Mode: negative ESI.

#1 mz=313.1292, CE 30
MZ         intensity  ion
220.770    0.279
212.795    0.321
59.014     1.000      C2H3O2-
Identity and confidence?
Tentative composition C15H21O7-. A better scan would help confirm this. Estimated probability 0.88. The spectrum may be mixed. Retention time: 29.4 min.

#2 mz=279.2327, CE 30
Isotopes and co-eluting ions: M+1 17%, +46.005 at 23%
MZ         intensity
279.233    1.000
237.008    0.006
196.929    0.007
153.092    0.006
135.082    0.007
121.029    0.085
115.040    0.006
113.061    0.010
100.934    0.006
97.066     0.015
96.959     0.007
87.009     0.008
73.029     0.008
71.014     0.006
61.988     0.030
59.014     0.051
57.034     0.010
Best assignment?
The ion is C18H31O2-. Retention time: 29.4 min.

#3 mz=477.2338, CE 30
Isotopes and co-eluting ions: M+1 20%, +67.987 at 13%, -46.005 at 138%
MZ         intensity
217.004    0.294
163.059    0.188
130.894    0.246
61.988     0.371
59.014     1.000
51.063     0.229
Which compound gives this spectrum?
Tentative composition C22H37O11-. A better scan would help confirm this. Much of the strong signal is not assigned to this ion. Retention time: 29.4 min.

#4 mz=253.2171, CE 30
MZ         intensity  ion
253.217    1.000      C16H29O2- precursor
245.292    0.150
228.181    0.151
209.155    0.448      C13H21O2-
179.225    0.125
Best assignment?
Ion C16H29O2-, likely [M-H]- of C16H30O2; structure open. Estimated probability 0.73. The spectrum may be mixed. Retention time: 29.4 min.

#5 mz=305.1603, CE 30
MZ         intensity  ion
141.017    0.967
113.061    0.409      C6H9O2-
85.028     0.214
59.014     1.000      C2H3O2-
Best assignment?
Tentative composition C14H25O7-. A better scan would help confirm this. Estimated probability 0.85. The spectrum may be mixed. Retention time: 29.4 min.

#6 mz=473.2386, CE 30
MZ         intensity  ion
193.768    0.271
61.988     0.415
59.014     1.000      C2H3O2-
What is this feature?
Tentative composition C23H37O10-. This ion alone may not settle the call. Estimated probability 0.71. The spectrum may be mixed. Retention time: 29.4 min.

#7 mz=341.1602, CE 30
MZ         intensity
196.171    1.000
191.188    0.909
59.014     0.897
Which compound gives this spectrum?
Tentative composition C17H25O7-. A better scan would help confirm this. The spectrum may be mixed. Retention time: 29.4 min.

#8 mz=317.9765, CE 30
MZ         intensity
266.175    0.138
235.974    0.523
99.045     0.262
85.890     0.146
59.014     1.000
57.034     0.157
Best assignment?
Likely salt cluster ion: C6H11NO8PNaK-. A better scan would help confirm this. Estimated probability 0.93. The spectrum may be mixed. Retention time: 29.4 min.

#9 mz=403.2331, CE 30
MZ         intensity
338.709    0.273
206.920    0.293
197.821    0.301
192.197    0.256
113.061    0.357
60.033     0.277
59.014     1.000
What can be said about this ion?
Tentative composition C20H35O8-. Much of the strong signal is not assigned to this ion. The spectrum may be mixed. Retention time: 29.4 min.

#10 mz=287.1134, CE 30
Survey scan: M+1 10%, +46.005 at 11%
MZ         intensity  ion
188.077    0.146
166.956    0.146
130.841    0.164
124.878    0.131
116.974    0.143
87.009     0.186      C3H3O3-
59.014     1.000      C2H3O2-
Identity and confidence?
The ion is C13H19O7-. A better scan would help confirm this. Estimated probability 0.93. Retention time: 29.4 min.

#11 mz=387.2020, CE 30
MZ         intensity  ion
387.204    0.387      C19H31O8- precursor
141.017    0.729
97.065     0.331      C6H9O-
59.014     1.000      C2H3O2-
What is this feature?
The ion is C19H31O8-. A better scan would help confirm this. Estimated probability 0.91. The spectrum may be mixed. Retention time: 29.4 min.

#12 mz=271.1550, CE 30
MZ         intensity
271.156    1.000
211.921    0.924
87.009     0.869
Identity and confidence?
The ion is C14H23O5-. A better scan would help confirm this. The spectrum may be mixed. Retention time: 29.4 min.

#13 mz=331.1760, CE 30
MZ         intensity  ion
331.178    0.151      C16H27O7- precursor
271.120    0.126      C13H19O6-
226.766    0.085
188.207    0.076
155.938    0.076
125.028    0.091
59.014     1.000      C2H3O2-
What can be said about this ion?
The ion is C16H27O7-. A better scan would help confirm this. Estimated probability 0.96. The spectrum may be mixed. Retention time: 29.4 min.

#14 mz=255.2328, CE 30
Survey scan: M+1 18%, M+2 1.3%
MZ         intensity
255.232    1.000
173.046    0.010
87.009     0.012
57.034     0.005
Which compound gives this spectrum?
Tentative composition C16H31O2-. A better scan would help confirm this. Retention time: 29.4 min.

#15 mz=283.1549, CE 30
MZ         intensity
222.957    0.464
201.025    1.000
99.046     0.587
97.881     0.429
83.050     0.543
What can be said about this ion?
Tentative composition C15H23O5-. The spectrum may be mixed. Retention time: 29.4 min.

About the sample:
Species: Caenorhabditis elegans
Instrument: Thermo Orbitrap ID-X Tribrid
Preparation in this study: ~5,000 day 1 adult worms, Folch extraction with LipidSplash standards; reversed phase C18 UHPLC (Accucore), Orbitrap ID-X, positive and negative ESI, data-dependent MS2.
Sample metadata: medium: NGM plates with OP50, 51 mM NaCl; genotype: osm-8(dr170) mutant; material: whole worms (day 1 adults); method: negative mode lipidomics, C18; time: day 1 adult
Dataset: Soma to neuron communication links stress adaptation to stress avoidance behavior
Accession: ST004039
